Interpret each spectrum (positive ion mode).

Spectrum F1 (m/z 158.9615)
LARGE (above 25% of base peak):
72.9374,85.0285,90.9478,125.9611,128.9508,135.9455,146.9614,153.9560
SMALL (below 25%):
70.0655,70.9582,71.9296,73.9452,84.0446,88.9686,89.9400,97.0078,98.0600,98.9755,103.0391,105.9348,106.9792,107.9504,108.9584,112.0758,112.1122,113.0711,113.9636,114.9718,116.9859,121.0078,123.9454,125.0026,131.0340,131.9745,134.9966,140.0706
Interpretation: Reads as inorganic or metal-containing ion. (p = 0.80). Retention 2.0 min.

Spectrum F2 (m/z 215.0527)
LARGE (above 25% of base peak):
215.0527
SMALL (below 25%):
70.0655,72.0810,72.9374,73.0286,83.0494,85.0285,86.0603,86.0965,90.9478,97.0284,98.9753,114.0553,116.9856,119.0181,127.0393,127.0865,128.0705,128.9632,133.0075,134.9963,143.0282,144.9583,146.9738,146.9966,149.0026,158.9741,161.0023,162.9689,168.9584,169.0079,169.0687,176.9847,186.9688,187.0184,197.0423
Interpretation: Losses from the precursor: H2O to 197.0423. Small ions: 85.0285 C4H5O2+, 83.0494 C5H7O+, 73.0286 C3H5O2+. Retention 1.9 min.

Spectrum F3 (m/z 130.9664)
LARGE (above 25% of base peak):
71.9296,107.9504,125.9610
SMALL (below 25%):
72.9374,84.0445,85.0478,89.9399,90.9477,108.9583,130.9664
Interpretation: Reads as inorganic or metal-containing ion. (p = 0.80). Retention 2.1 min.

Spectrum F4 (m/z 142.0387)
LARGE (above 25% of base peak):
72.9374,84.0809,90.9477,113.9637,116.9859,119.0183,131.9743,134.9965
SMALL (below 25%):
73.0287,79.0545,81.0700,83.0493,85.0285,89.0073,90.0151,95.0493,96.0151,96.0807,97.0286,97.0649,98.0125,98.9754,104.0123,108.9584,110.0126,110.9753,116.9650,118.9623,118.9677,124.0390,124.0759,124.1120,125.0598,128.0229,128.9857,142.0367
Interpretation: Losses from the precursor: CH4O to 110.0126. Small ions: 97.0286 C5H5O2+, 85.0285 C4H5O2+, 79.0545 C6H7+, 73.0287 C3H5O2+. Retention 1.8 min.

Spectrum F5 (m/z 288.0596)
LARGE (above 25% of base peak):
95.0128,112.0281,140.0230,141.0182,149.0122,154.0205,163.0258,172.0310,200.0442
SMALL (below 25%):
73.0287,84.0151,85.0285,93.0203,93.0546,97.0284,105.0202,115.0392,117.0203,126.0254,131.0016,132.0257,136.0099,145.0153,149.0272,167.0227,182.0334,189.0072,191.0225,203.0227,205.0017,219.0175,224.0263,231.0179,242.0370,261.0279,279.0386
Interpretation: Losses from the precursor: C6H8O6 to 112.0281. Small ions: 115.0392 C5H7O3+, 97.0284 C5H5O2+, 95.0128 C5H3O2+, 93.0546 C3H9O3+, 85.0285 C4H5O2+, 73.0287 C3H5O2+. Retention 2.0 min.

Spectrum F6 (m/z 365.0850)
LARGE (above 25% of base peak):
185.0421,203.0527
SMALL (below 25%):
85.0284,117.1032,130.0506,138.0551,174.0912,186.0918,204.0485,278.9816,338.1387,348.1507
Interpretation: [M+Na]+ of C15H18O9; a weak lead is Caffeic acid hexoside, O=C(C=Cc1ccc(O)c(O)c1)OC1OC(CO)C(O)C(O)C1O or something close to it. (p = 0.54). Retention 2.0 min.
Peak assignments: m/z 185.0421 C6H10NaO5+ | m/z 203.0527 C6H12NaO6+
Candidates for C15H18O9 [M+Na]+, with the chance of each: Caffeic acid hexoside, O=C(C=Cc1ccc(O)c(O)c1)OC1OC(CO)C(O)C(O)C1O (9%) | O=CC(OC(=O)C=Cc1ccc(O)c(O)c1)C(O)C(O)C(O)CO (4%) | none of these (87%)

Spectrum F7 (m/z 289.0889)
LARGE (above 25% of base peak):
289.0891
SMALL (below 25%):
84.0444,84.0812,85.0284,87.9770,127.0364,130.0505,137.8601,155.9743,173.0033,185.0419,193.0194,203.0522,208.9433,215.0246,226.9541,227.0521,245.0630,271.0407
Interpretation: Losses from the precursor: C6H10O5 to 127.0364. Small ions: 85.0284 C4H5O2+, 84.0812 C5H10N+, 84.0444 C4H6NO+. Retention 2.2 min.

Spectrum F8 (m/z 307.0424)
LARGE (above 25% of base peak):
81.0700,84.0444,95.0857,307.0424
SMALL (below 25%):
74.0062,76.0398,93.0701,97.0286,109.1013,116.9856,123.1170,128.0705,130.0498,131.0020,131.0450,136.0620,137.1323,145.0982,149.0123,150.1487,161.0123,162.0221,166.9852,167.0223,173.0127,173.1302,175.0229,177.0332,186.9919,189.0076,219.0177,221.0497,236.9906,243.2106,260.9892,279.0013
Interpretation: Ion formula C9H16KO9+; adduct and structure open. This ion alone may not settle the call. Retention 2.0 min.

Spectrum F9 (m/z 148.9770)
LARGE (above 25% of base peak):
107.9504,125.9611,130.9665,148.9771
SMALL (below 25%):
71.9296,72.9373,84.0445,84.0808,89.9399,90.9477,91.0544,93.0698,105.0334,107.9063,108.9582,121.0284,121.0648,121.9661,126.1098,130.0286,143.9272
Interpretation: Probably not a sample metabolite as such: iron adduct ion, FeC2H7NO3+. (p = 0.97). Retention 2.2 min.

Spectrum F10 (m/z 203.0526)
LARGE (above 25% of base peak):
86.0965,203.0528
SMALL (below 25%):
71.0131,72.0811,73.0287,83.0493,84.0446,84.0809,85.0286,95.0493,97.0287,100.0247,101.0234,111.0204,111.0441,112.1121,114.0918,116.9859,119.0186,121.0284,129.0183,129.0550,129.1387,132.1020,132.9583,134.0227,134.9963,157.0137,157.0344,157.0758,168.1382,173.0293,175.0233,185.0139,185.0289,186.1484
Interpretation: Small ions: 157.0758 C10H9N2+, 157.0137 C6H5O5+, 73.0287 C3H5O2+. Retention 1.8 min.

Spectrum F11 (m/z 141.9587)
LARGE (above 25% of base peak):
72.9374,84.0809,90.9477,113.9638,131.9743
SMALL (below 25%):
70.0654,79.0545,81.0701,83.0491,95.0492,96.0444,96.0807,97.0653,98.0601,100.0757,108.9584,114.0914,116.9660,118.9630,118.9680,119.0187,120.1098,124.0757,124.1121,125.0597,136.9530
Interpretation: Reads as inorganic or metal-containing ion. (p = 0.80). Retention 2.2 min.

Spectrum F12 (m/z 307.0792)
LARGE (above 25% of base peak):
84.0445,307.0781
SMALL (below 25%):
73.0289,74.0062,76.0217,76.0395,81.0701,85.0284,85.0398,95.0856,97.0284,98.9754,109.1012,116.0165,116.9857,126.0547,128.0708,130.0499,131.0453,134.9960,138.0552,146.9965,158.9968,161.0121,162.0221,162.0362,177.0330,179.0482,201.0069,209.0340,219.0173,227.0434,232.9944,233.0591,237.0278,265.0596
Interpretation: Small ions: 138.0552 C7H8NO2+, 130.0499 C5H8NO3+, 128.0708 C6H10NO2+, 109.1012 C8H13+, 97.0284 C5H5O2+, 95.0856 C7H11+, 85.0398 C3H5N2O+, 85.0284 C4H5O2+, 84.0445 C4H6NO+, 81.0701 C6H9+, 76.0395 C2H6NO2+, 73.0289 C3H5O2+. Retention 1.9 min.

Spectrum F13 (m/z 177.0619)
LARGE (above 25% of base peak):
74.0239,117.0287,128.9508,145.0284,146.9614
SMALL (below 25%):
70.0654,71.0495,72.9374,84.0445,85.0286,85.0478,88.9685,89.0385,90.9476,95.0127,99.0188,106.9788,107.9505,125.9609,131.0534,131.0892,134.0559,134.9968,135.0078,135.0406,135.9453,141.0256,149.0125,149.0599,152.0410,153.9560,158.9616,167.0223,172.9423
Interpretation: Likely formula C4H8N4O4 ([M+H]+, ion C4H9N4O4+). Much of the strong signal is not assigned to this ion. Retention 2.1 min.

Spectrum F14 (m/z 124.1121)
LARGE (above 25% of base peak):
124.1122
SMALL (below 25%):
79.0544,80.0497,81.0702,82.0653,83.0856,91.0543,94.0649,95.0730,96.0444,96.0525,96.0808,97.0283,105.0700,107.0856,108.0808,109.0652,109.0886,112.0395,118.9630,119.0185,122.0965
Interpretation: Likely formula C8H13N ([M+H]+, ion C8H14N+). (p = 0.86). Retention 2.1 min.
Peak assignments: m/z 79.0544 C6H7+ (loss of C2H7N) | m/z 80.0497 C5H6N+ (loss of C3H8) | m/z 82.0653 C5H8N+ (loss of C3H6) | m/z 83.0856 C6H11+ (loss of C2H3N) | m/z 94.0649 C6H8N+ (loss of C2H6) | m/z 96.0808 C6H10N+ (loss of C2H4) | m/z 107.0856 C8H11+ (loss of NH3) | m/z 108.0808 C7H10N+ (loss of CH4) | m/z 124.1122 C8H14N+ (precursor)

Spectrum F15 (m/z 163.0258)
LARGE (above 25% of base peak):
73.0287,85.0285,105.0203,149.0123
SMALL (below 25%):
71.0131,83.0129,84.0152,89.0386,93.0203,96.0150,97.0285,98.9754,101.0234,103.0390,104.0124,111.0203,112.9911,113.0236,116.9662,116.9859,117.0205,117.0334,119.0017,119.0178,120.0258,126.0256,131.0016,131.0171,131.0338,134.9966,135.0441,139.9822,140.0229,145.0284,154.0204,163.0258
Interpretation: Small ions: 113.0236 C5H5O3+, 101.0234 C4H5O3+, 97.0285 C5H5O2+, 89.0386 C7H5+, 85.0285 C4H5O2+, 83.0129 C4H3O2+, 73.0287 C3H5O2+, 71.0131 C3H3O2+. Retention 2.1 min.

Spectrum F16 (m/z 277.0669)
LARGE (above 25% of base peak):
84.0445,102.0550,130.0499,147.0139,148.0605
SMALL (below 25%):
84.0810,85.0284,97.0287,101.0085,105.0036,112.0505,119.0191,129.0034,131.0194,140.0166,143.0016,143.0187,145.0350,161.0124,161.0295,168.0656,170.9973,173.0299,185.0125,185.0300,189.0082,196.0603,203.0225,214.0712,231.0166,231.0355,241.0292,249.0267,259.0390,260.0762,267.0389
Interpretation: Small ions: 130.0499 C5H8NO3+, 112.0505 C4H6N3O+, 102.0550 C4H8NO2+, 85.0284 C4H5O2+, 84.0445 C4H6NO+. Candidate ion formulas, none certain: C9H13N2O8+, score 0.28. Retention 1.9 min.

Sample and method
Organism: Solanum lycopersicum
Mass spectrometer: Q Exactive
Material: Seedling
Method: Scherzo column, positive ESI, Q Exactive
Extract: methanol-water (1:1)
Time: 48h
Study: Tomato Endophyte Positive Mode
Accession: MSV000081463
